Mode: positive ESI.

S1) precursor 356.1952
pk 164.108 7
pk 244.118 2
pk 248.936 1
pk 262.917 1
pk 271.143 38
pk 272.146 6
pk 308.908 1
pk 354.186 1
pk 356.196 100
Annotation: C18H27N3NaO3+; most likely C18H27N3O3 as [M+Na]+. No structure assigned. This ion alone may not settle the call. Confidence 0.85. Elutes at 178 s.
Fragment ions: 164.108 C10H14NO+ | 271.143 C14H20N2NaO2+ (loss of C4H7NO) | 356.196 precursor

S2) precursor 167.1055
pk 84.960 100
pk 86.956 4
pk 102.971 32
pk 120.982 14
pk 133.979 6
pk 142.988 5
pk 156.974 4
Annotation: Likely inorganic or metal-containing ion. Confidence 0.80. Elutes at 181 s.

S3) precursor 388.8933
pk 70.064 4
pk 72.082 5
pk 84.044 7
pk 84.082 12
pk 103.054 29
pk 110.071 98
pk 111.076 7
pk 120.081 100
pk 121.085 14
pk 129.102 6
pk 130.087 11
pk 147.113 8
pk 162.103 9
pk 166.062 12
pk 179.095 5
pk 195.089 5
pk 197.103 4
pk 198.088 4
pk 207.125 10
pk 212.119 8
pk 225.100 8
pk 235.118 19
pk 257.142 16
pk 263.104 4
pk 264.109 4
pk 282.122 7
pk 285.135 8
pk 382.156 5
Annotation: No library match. No formula scored well. Small ions: 147.113 C6H15N2O2+, 120.081 C8H10N+, 103.054 C8H7+, 84.082 C5H10N+, 84.044 C4H6NO+, 72.082 C4H10N+. Possible markers: 120.081 (phenylalanine immonium). Elutes at 182 s.

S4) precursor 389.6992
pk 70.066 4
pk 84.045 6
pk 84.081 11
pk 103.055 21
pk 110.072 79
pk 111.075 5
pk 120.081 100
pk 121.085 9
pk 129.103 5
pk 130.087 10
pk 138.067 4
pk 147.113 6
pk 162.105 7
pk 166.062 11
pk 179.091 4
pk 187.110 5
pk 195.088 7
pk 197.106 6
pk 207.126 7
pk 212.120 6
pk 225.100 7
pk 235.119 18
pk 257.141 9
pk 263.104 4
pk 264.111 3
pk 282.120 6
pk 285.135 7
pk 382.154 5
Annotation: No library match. No formula scored well. Small ions: 120.081 C8H10N+, 103.055 C8H7+, 84.081 C5H10N+, 84.045 C4H6NO+. Possible markers: 120.081 (phenylalanine immonium). Elutes at 182 s.

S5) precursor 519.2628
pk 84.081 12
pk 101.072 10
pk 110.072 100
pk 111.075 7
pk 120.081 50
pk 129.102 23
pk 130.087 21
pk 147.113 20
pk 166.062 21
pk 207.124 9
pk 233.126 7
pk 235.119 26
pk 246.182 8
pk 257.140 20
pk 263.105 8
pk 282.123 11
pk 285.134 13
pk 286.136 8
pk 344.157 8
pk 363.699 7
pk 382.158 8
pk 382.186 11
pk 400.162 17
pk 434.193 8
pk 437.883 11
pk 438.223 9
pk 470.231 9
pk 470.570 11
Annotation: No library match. No formula scored well. Small ions: 147.113 C6H15N2O2+, 120.081 C8H10N+, 101.072 C4H9N2O+, 84.081 C5H10N+. Possible markers: 120.081 (phenylalanine immonium). Elutes at 183 s.

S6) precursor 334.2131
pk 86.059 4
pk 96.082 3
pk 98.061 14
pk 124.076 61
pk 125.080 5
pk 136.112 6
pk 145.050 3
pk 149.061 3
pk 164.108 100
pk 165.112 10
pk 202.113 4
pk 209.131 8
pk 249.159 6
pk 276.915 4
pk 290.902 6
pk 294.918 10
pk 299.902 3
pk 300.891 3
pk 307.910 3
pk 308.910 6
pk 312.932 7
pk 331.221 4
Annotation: C18H28N3O3+; most likely C18H27N3O3 as [M+H]+. No structure assigned. A better scan would help confirm this. Confidence 0.85. Elutes at 187 s.
Fragment ions: 98.061 C5H8NO+ | 124.076 C7H10NO+ | 136.112 C9H14N+ | 164.108 C10H14NO+ | 209.131 C11H17N2O2+ | 249.159 C14H21N2O2+ (loss of C4H7NO)

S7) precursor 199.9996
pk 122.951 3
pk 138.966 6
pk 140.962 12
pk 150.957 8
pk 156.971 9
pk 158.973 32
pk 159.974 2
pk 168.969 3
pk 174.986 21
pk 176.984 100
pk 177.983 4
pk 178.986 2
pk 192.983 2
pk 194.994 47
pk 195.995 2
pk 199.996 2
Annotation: Likely inorganic or metal-containing ion. Confidence 0.80. Elutes at 191 s.

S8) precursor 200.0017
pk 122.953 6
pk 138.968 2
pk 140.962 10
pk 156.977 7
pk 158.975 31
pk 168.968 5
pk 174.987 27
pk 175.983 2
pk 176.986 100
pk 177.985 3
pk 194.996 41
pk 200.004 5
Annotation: Likely inorganic or metal-containing ion. Confidence 0.80. Elutes at 193 s.

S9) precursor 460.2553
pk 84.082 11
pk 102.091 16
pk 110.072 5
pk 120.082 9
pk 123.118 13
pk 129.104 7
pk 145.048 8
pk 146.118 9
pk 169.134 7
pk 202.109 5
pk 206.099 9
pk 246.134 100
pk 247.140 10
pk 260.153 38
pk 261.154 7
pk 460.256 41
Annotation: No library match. No formula scored well. Small ions: 123.118 C9H15+, 120.082 C8H10N+, 84.082 C5H10N+. Elutes at 196 s.

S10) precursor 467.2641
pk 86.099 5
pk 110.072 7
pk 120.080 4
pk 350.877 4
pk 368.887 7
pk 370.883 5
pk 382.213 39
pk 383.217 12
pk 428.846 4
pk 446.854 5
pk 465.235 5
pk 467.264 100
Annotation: Tentative composition C24H36N4NaO4+. Confidence 0.62. Elutes at 196 s.
Ranked candidates for C24H36N4O4 [M+Na]+: CCCNC(=O)N(C)CC1Oc2ncc(C3=CCCC3)cc2C(=O)N(C(C)CO)CC1C 10% | CC(C)NC(=O)N1CCC(CC(=O)O)C(CCN2CC3CC(C2)c2cccc(=O)n2C3)C1 4% | CC(C)NC(=O)N(C)CC1Oc2ccc(NC(=O)C3CC3)cc2C(=O)N(C(C)C)CC1C (in silico) 3% | something else 83%
Fragment ions: 110.072 C5H8N3+ | 120.080 C6H11NNa+ | 467.264 precursor

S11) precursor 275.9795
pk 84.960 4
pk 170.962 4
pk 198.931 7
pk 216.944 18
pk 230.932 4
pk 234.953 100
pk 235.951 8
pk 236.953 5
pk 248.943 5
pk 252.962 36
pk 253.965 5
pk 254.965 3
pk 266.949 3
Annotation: Likely inorganic or metal-containing ion. Confidence 0.80. Elutes at 208 s.

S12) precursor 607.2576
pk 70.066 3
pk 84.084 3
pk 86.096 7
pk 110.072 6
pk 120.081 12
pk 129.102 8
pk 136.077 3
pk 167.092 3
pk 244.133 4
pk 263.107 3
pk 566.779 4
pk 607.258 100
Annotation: Tentative composition C30H38F3N4O4S+. A better scan would help confirm this. Confidence 0.64. Elutes at 211 s.
Ranked candidates for C30H37F3N4O4S [M+H]+: C=CS(=O)(=O)NCC1CCN(C(=O)c2ccc(C(CC3CCCNC3)C(=O)NCc3ccc(C(F)(F)F)cc3)cc2)C1 12% | something else 88%
Fragment ions: 70.066 C4H8N+ | 86.096 C5H12N+ | 110.072 C5H8N3+ | 120.081 C8H10N+ | 129.102 C6H13N2O+ | 167.092 C7H16FOS+ | 607.258 precursor

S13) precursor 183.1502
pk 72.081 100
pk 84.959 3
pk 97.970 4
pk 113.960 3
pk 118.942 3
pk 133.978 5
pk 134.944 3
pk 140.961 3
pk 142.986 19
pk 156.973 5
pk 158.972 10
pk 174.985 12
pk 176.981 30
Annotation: Tentative composition C10H19N2O+. Confidence 0.80. Elutes at 219 s.
Fragment ions: 72.081 C4H10N+

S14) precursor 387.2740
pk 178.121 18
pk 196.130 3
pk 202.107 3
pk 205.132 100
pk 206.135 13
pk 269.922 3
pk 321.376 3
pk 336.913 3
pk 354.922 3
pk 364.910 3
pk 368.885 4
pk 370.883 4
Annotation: Tentative composition C20H36N4NaO2+. A better scan would help confirm this. Confidence 0.76. Elutes at 220 s.
Fragment ions: 178.121 C9H17NNaO+ | 205.132 C10H18N2NaO+

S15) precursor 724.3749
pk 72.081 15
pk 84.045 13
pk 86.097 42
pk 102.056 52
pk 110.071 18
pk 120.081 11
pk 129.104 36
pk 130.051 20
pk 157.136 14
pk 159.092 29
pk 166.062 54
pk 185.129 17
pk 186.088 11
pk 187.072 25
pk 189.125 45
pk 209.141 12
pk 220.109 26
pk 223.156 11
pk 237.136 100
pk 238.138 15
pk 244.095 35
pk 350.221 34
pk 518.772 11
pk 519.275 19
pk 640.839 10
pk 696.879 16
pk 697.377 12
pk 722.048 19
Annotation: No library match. No formula scored well. Small ions: 159.092 C10H11N2+, 157.136 C8H17N2O+, 130.051 C5H8NO3+, 129.104 C6H13N2O+, 120.081 C8H10N+, 102.056 C4H8NO2+, 86.097 C5H12N+, 84.045 C4H6NO+, 72.081 C4H10N+. Possible markers: 159.092 (tryptophan immonium), 86.097 (leucine or isoleucine immonium). Elutes at 224 s.

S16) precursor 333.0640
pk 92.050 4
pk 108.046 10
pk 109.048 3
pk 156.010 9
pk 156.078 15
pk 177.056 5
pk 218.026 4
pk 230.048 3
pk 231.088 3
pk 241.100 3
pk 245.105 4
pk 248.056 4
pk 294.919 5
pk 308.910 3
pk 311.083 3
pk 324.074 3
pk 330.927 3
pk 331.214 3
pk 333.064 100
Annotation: [M+Na]+ of C12H14N4O4S; probably Sulfadimethoxine, COc1cc(NS(=O)(=O)c2ccc(N)cc2)nc(OC)n1 or a near isomer. Confidence 0.72. Elutes at 230 s.
Ranked candidates for C12H14N4O4S [M+Na]+: Sulfadimethoxine, COc1cc(NS(=O)(=O)c2ccc(N)cc2)nc(OC)n1 34% | sulphamoprine, COc1cc(OC)nc(NS(=O)(=O)c2ccc(N)cc2)n1 4% | something else 62%
Fragment ions: 92.050 C6H6N+ | 108.046 C6H6NO+ | 156.010 C4H7NNaO2S+ | 177.056 C10H9O3+ | 245.105 C12H13N4O2+ (loss of HNaO2S) | 248.056 C10H8N4O4+• | 333.064 precursor

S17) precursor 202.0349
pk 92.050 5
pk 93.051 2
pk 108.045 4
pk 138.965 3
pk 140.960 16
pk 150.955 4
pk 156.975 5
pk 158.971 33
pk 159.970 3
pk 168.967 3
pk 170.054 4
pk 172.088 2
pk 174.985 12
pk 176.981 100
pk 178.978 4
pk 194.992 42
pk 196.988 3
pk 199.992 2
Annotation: Likely inorganic or metal-containing ion. Confidence 0.80. Elutes at 231 s.

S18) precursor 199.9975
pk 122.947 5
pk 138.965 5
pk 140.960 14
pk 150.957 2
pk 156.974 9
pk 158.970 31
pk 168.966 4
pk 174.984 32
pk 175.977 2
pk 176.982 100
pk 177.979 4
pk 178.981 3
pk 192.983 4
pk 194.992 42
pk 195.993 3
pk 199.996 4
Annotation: Likely inorganic or metal-containing ion. Confidence 0.80. Elutes at 233 s.

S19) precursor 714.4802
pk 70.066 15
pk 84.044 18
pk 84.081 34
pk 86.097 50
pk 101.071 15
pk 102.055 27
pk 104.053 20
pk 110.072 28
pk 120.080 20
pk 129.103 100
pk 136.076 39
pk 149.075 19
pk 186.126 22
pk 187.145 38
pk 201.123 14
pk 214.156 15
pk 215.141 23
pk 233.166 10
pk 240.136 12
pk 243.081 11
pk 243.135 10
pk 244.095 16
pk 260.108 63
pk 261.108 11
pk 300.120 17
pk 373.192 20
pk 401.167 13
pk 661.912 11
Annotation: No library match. No formula scored well. Small ions: 102.055 C4H8NO2+, 101.071 C4H9N2O+, 86.097 C5H12N+, 84.081 C5H10N+, 84.044 C4H6NO+, 70.066 C4H8N+. Possible markers: 86.097 (leucine or isoleucine immonium), 84.081 (lysine or pipecolate immonium), 84.044 (glutamate or glutamine fragment). Elutes at 235 s.

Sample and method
Species: Mus musculus
Acquired on: impact
Preparation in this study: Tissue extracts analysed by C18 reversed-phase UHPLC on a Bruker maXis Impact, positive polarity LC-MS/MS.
Treatment: Trichomonas colonization
Material: cervix
Method: C18 RP-UHPLC positive maXis Impact
Keywords: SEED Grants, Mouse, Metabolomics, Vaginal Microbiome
